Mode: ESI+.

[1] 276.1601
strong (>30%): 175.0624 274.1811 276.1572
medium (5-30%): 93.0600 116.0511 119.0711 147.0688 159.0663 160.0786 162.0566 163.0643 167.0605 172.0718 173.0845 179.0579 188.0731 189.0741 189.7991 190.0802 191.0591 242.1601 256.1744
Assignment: Tentative composition C16H22NO3+. Confidence 0.57. tR 239 s.
Annotated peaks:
- 276.1572: C16H22NO3+ (precursor)
- 162.0566: C9H8NO2+
- 119.0711: C5H11O3+
- 116.0511: C8H6N+
Possible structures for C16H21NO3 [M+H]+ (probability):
- 3-hydroxy-2-(7-hydroxyheptyl)-1H-quinolin-4-one, OCCCCCCCc1nc2ccccc2c(O)c1O (in silico): 0.11
- other: 0.89

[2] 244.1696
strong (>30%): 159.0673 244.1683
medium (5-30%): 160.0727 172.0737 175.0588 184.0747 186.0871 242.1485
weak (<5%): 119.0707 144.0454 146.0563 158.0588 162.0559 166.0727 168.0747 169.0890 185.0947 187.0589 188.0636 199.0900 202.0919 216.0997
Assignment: Tentative composition C16H22NO+. A better scan would help confirm this. Confidence 0.84. tR 229 s.
Annotated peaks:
- 244.1683: C16H22NO+ (precursor)
- 185.0947: C13H13O+
- 172.0737: C11H10NO+
- 158.0588: C10H8NO+
- 144.0454: C9H6NO+

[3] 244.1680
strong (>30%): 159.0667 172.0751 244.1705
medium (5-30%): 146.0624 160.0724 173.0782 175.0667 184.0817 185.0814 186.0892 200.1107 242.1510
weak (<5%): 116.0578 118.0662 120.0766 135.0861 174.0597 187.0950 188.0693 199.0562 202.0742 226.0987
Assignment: Likely HHQ, CCCCCCCc1cc(=O)c2ccccc2[nH]1 (C16H21NO, [M+H]+). Confidence 0.82. tR 222 s.
Annotated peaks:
- 244.1705: C16H22NO+ (precursor)
- 186.0892: C12H12NO+ (piece *CCCc1cc(=O)c2ccccc2[nH]1)
- 172.0751: C11H10NO+ (piece *CCc1cc(=O)c2ccccc2[nH]1)
- 118.0662: C8H8N+
Possible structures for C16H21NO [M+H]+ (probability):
- HHQ, CCCCCCCc1cc(=O)c2ccccc2[nH]1: 0.82
- other: 0.18

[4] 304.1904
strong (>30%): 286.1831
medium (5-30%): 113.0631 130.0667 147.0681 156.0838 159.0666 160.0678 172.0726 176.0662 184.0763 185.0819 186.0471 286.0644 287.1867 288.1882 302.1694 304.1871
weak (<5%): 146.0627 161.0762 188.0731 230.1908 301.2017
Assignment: Tentative composition C18H26NO3+. A better scan would help confirm this. Confidence 0.79. tR 239 s.
Annotated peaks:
- 304.1871: C18H26NO3+ (precursor)
- 286.1831: C18H24NO2+
- 230.1908: C16H24N+
- 130.0667: C9H8N+

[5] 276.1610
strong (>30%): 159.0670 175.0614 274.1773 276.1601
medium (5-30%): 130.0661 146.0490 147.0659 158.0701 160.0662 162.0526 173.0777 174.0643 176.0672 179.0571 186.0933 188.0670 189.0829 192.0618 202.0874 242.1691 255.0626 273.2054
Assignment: Tentative composition C16H22NO3+. Likely class: Quinolines and derivatives. Confidence 0.72. tR 235 s.
Annotated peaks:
- 276.1601: C16H22NO3+ (precursor)
- 202.0874: C12H12NO2+
- 186.0933: C12H12NO+
- 130.0661: C9H8N+

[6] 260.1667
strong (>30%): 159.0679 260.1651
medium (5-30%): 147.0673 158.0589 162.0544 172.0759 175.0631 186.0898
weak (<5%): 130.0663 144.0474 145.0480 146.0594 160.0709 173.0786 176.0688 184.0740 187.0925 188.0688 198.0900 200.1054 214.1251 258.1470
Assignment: Probably not a sample metabolite as such: calcium adduct ion, CaC15H26N+. Confidence 0.70. tR 228 s.

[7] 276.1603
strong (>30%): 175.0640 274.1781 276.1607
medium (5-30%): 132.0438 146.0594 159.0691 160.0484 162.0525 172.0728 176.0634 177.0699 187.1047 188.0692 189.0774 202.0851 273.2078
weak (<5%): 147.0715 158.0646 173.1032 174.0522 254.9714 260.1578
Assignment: Ion C16H22NO3+, likely [M+H]+ of C16H21NO3; structure open. Confidence 0.86. tR 237 s.
Annotated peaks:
- 276.1607: C16H22NO3+ (precursor)
- 202.0851: C12H12NO2+
- 188.0692: C11H10NO2+
- 146.0594: C9H8NO+
- 132.0438: C8H6NO+
Possible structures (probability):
- 2-heptyl-1,3-dihydroxyquinolin-4-one, CCCCCCCc1c(O)c(=O)c2ccccc2n1O as [M+H]+: 0.14
- 1-hydroxy-2-(7-hydroxyheptyl)quinolin-1-ium-4-ol, OCCCCCCCc1cc(O)c2ccccc2[n+]1O as [M+H]+: 0.11
- 3-hydroxy-2-(7-hydroxyheptyl)-1H-quinolin-4-one, OCCCCCCCc1nc2ccccc2c(O)c1O as [M+H]+ (in silico): 0.11
- other: 0.64

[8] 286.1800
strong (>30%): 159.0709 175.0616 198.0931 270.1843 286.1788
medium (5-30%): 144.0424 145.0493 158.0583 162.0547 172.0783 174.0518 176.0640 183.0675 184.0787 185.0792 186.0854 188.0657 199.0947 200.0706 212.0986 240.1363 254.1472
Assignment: [M+H]+ of C18H23NO2; best candidate, uncertain: CCCCCC=CCc1c(C)c(O)c2ccccc2[n+]1[O-]. tR 229 s.

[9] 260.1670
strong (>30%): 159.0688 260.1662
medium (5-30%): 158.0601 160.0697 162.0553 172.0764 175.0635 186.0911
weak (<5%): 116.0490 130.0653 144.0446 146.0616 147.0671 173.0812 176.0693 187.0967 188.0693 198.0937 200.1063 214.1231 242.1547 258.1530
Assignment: Probably not a sample metabolite as such: calcium adduct ion, CaC15H26N+. Confidence 0.70. tR 231 s.

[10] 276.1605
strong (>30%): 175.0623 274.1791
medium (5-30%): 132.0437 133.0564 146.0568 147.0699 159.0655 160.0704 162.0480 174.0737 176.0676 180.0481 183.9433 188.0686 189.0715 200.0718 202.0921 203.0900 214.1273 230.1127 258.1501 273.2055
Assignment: The ion is C16H22NO3+. tR 233 s.

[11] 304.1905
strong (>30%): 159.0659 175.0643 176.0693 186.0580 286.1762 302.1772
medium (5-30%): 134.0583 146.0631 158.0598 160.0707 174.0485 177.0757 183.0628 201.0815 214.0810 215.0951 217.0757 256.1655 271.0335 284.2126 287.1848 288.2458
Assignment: The ion is C18H26NO3+. tR 246 s.

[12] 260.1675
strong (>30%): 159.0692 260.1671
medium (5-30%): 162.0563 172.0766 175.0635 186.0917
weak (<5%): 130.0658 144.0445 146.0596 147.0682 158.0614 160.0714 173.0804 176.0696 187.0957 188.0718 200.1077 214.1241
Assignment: Probably not a sample metabolite as such: calcium adduct ion, CaC15H26N+. Confidence 0.70. tR 243 s.

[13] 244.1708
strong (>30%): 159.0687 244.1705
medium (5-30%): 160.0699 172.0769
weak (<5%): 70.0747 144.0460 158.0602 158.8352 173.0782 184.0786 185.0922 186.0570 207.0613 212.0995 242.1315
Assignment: Likely HHQ, CCCCCCCc1cc(=O)c2ccccc2[nH]1 (C16H21NO, [M+H]+). A better scan would help confirm this. Confidence 0.85. tR 241 s.
Annotated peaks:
- 244.1705: C16H22NO+ (precursor)
- 172.0769: C11H10NO+ (piece *CCc1cc(=O)c2ccccc2[nH]1)
Possible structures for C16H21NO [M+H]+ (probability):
- HHQ, CCCCCCCc1cc(=O)c2ccccc2[nH]1: 0.85
- other: 0.15

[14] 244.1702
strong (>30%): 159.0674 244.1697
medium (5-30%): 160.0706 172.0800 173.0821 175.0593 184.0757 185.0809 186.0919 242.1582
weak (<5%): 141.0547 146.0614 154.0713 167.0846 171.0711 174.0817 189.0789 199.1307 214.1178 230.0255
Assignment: Likely HHQ, CCCCCCCc1cc(=O)c2ccccc2[nH]1 (C16H21NO, [M+H]+). tR 231 s.

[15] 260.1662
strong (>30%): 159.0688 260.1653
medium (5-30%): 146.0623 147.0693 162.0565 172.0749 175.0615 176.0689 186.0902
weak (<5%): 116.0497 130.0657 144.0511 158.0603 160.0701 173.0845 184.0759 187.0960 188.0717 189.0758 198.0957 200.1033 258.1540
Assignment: Probably not a sample metabolite as such: calcium adduct ion, CaC15H26N+. Confidence 0.70. tR 222 s.

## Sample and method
Source: Pseudomonas aeruginosa
Instrument: microTOF LC
Study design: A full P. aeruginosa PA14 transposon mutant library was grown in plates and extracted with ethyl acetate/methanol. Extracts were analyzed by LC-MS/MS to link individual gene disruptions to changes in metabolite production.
Strain: PA14
Genotype: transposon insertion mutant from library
Extract: ethyl acetate/methanol
Dataset: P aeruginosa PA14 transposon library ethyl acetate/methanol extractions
Keywords: proteomics
Repository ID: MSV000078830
